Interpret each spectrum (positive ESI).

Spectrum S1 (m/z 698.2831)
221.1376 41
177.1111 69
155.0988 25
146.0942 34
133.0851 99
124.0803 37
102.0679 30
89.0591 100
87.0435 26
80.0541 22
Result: Low-mass fragments fit 89.0591 C4H9O2+, 87.0435 C4H7O2+. No confident formula. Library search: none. Elutes at 281 s.

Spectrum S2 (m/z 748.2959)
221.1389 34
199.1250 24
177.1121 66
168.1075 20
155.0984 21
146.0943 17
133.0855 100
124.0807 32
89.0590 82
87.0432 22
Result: Low-mass fragments fit 89.0590 C4H9O2+, 87.0432 C4H7O2+. No confident formula. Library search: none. Elutes at 279 s.

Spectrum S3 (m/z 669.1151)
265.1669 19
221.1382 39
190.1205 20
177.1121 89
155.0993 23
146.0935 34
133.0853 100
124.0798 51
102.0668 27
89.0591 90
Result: Low-mass fragments fit 89.0591 C4H9O2+. No confident formula. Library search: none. Elutes at 281 s.

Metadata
Source: Homo sapiens
MS platform: maXis
Study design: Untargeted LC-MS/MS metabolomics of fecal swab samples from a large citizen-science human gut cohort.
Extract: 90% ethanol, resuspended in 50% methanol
Clinical group: unhealthy (not otherwise specified)
Material: feces
Title: AmericanGut3K dataset
Keywords: Fecal
Accession: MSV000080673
